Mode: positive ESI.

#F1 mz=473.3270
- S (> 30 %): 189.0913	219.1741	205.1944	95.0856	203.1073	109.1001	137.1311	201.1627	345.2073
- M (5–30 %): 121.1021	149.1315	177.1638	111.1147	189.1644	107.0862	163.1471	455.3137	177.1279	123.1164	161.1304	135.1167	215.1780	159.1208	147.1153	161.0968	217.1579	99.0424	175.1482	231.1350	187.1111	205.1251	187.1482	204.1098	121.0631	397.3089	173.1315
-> Ion formula probably C29H45O5+. This scan alone may not settle the call. tR 6.7 min.
Fragment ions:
  95.0856 = C7H11+
  107.0862 = C8H11+
  109.1001 = C8H13+
  123.1164 = C9H15+
  135.1167 = C10H15+
  149.1315 = C11H17+
  161.0968 = C11H13O+
  163.1471 = C12H19+
  173.1315 = C13H17+
  175.1482 = C13H19+
  177.1279 = C12H17O+
  177.1638 = C13H21+
  187.1111 = C13H15O+
  187.1482 = C14H19+
  189.0913 = C12H13O2+
  189.1644 = C14H21+
  201.1627 = C15H21+
  203.1073 = C13H15O2+
  205.1944 = C15H25+
  217.1579 = C15H21O+
  219.1741 = C15H23O+
  345.2073 = C21H29O4+
  397.3089 = C27H41O2+
  455.3137 = C29H43O4+

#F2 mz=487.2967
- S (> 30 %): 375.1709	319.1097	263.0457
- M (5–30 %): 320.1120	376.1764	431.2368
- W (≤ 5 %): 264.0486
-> [M+H]+ of C29H43O4P; best candidate, uncertain: CC(C)(C)c1cc2c(c(C(C)(C)C)c1)OP(=O)(O)Oc1c(cc(C(C)(C)C)cc1C(C)(C)C)C2. tR 6.8 min.
Fragment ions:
  263.0457 = C13H12O4P+
  319.1097 = C17H20O4P+
  375.1709 = C21H28O4P+
Ranked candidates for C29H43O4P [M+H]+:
  CC(C)(C)c1cc2c(c(C(C)(C)C)c1)OP(=O)(O)Oc1c(cc(C(C)(C)C)cc1C(C)(C)C)C2: 56%
  something else: 44%

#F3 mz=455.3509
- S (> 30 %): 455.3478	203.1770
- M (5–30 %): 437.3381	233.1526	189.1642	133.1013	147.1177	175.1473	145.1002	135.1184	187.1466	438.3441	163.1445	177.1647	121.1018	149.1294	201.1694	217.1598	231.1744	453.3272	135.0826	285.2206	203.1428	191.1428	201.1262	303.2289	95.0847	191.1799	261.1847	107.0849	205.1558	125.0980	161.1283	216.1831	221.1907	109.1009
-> Small ions: 133.1013 C10H13+, 121.1018 C9H13+, 109.1009 C8H13+, 107.0849 C8H11+, 95.0847 C7H11+. No confident formula. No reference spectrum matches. tR 6.7 min.

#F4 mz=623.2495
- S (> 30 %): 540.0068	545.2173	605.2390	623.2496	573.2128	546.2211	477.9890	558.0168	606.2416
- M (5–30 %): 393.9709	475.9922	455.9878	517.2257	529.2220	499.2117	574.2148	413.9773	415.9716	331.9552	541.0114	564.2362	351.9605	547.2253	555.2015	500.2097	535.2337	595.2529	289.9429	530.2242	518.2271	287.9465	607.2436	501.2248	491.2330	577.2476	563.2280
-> Ion C35H35N4O7+, likely [M+H]+ of C35H34N4O7; structure open. tR 6.8 min.

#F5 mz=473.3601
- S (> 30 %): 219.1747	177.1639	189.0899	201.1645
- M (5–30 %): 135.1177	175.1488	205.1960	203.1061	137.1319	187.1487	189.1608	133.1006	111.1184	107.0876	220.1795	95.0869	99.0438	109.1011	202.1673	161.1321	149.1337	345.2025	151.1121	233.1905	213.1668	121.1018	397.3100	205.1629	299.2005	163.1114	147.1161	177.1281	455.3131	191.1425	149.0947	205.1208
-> Ion formula probably C30H49O4+. Class: Prenol lipids. tR 6.7 min.
Fragment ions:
  99.0438 = C5H7O2+
  109.1011 = C8H13+
  121.1018 = C9H13+
  133.1006 = C10H13+
  135.1177 = C10H15+
  137.1319 = C10H17+
  147.1161 = C11H15+
  151.1121 = C10H15O+
  161.1321 = C12H17+
  163.1114 = C11H15O+
  175.1488 = C13H19+
  177.1281 = C12H17O+
  177.1639 = C13H21+
  187.1487 = C14H19+
  189.0899 = C12H13O2+
  191.1425 = C13H19O+
  201.1645 = C15H21+
  203.1061 = C13H15O2+
  205.1960 = C15H25+
  219.1747 = C15H23O+
  233.1905 = C16H25O+
  299.2005 = C20H27O2+
  397.3100 = C27H41O2+

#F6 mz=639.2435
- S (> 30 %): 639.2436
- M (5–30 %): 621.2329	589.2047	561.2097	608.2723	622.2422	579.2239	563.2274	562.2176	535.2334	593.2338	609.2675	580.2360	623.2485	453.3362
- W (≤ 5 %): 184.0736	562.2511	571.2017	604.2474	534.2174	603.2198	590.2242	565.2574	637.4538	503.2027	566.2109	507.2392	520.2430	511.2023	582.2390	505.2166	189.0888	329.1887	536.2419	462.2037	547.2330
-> Ion formula probably C35H35N4O8+. This scan alone may not settle the call. tR 6.7 min.
Fragment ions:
  189.0888 = C10H11N3O+•
  329.1887 = C24H25O+
  503.2027 = C28H29N3O6+•
  511.2023 = C34H27N2O3+
  536.2419 = C34H34NO5+
  561.2097 = C30H31N3O8+•
  562.2176 = C30H32N3O8+
  563.2274 = C33H31N4O5+
  565.2574 = C34H35N3O5+•
  579.2239 = C33H31N4O6+
  589.2047 = C34H29N4O6+
  621.2329 = C35H33N4O7+
  622.2422 = C35H34N4O7+•
  639.2436 = C35H35N4O8+ precursor
Ranked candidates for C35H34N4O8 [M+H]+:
  CCC1=C(C)c2cc3[nH]c(cc4nc(c5c6[nH]c(cc1n2)c(C)c6C(=O)C5(O)C(=O)OC)C(C=CC(=O)O)=C4C)c(C)c3C(O)CO (in silico): 6%
  C=Cc1c(C)c2cc3nc(c4c5[nH]c(cc6nc(cc1[nH]2)C(C)(O)C6(O)CC)c(C)c5C(=O)C4(O)C(=O)OC)C(C=CC(=O)O)=C3C (in silico): 4%
  something else: 90%

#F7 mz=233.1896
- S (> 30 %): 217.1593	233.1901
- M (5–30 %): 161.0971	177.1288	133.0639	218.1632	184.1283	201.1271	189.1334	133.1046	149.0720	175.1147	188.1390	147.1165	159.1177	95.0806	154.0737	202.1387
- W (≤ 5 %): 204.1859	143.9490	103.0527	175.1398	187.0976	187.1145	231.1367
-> Ion C16H25O+, likely [M+H]+ of C16H24O; structure open. This scan alone may not settle the call. tR 6.6 min.
Fragment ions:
  133.0639 = C9H9O+
  147.1165 = C11H15+
  217.1593 = C15H21O+
  233.1901 = C16H25O+ precursor

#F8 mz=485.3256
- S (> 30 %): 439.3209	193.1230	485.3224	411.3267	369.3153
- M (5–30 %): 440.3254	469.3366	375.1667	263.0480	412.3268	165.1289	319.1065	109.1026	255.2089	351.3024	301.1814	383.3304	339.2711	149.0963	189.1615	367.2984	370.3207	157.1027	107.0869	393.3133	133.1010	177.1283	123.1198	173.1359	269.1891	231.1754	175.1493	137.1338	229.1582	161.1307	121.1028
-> Ion formula C30H45O5+; adduct and structure open. This scan alone may not settle the call. tR 6.9 min.
Fragment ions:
  133.1010 = C10H13+
  149.0963 = C10H13O+
  193.1230 = C12H17O2+
  229.1582 = C16H21O+
  269.1891 = C19H25O+
  367.2984 = C26H39O+
  369.3153 = C26H41O+
  383.3304 = C27H43O+
  393.3133 = C28H41O+
  411.3267 = C28H43O2+
  439.3209 = C29H43O3+
  485.3224 = C30H45O5+ precursor

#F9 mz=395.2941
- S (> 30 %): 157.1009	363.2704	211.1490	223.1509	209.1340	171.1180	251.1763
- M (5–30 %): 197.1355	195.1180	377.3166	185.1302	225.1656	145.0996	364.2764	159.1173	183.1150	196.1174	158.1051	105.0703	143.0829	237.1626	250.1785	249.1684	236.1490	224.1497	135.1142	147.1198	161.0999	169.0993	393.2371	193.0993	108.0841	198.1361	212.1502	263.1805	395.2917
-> Small ions: 159.1173 C12H15+, 157.1009 C12H13+, 105.0703 C8H9+. No confident formula. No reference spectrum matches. tR 6.7 min.

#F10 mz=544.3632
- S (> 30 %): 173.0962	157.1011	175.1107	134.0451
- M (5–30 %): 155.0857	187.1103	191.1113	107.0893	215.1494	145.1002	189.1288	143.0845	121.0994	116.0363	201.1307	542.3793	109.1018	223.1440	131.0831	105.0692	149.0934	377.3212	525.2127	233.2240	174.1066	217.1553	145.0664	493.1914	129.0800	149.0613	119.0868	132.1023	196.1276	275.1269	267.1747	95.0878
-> Ion formula probably C32H50NO6+. tR 6.7 min.
Fragment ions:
  105.0692 = C8H9+
  109.1018 = C8H13+
  143.0845 = C11H11+
  145.1002 = C11H13+
  155.0857 = C12H11+
  157.1011 = C12H13+
  173.0962 = C12H13O+
  175.1107 = C12H15O+
  267.1747 = C19H23O+
  275.1269 = C16H19O4+
  377.3212 = C28H41+

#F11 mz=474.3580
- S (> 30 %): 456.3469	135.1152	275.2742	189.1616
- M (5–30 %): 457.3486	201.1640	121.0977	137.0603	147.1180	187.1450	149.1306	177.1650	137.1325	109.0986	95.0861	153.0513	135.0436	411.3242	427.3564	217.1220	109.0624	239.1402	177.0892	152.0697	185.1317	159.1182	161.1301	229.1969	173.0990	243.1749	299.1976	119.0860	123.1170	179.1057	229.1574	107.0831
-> Ion formula C29H48NO4+; adduct and structure open. tR 6.6 min.

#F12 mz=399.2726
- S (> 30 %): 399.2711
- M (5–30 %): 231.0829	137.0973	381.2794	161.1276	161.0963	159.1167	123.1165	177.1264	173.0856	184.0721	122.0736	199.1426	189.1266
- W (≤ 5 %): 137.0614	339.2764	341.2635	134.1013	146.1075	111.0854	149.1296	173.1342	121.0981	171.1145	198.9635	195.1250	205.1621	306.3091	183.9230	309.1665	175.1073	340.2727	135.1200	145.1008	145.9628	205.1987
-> Small ions: 159.1167 C12H15+, 145.1008 C11H13+, 123.1165 C9H15+. No confident formula. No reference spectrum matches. tR 6.5 min.

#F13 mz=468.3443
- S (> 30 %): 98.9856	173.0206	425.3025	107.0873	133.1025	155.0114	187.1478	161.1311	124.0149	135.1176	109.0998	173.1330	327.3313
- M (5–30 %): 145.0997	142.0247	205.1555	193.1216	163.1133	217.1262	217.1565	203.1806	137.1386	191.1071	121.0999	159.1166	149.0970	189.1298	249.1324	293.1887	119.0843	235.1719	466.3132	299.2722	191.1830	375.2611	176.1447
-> Ion formula probably C23H51NO6P+. This scan alone may not settle the call. tR 6.7 min.

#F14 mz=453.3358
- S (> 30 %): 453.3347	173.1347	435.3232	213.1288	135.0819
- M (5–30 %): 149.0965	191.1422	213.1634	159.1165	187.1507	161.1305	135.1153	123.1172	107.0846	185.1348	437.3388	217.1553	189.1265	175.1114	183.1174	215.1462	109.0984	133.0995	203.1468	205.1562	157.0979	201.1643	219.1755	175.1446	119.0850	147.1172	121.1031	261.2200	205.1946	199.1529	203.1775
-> Ion formula C30H45O3+; adduct and structure open. tR 6.7 min.

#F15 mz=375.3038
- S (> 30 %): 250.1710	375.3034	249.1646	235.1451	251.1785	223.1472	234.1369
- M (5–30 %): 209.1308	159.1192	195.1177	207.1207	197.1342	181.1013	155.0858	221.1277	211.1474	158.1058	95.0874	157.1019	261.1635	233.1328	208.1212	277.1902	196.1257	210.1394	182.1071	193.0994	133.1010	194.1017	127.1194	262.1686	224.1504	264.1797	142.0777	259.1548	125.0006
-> Ion formula C28H39+; adduct and structure open. This scan alone may not settle the call. tR 6.6 min.
Fragment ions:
  133.1010 = C10H13+
  155.0858 = C12H11+
  157.1019 = C12H13+
  181.1013 = C14H13+
  211.1474 = C16H19+
  223.1472 = C17H19+
  233.1328 = C18H17+
  249.1646 = C19H21+
  250.1710 = C19H22+•
  251.1785 = C19H23+
  261.1635 = C20H21+
  375.3034 = C28H39+ precursor

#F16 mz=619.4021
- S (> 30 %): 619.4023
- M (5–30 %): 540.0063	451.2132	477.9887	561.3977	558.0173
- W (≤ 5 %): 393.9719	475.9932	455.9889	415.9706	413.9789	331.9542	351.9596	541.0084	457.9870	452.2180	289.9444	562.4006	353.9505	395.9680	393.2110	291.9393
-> Ion formula probably C30H60NaO11+. tR 6.4 min.

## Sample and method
Source: Atta texana
Acquired on: maXis
Material: ant trash material
Setting: trash location TM
Method: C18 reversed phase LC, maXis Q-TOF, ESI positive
Extract: dichloromethane-methanol (2:1)
Data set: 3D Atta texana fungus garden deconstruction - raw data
Keywords: Atta texana, Fungus-growing Atta texana
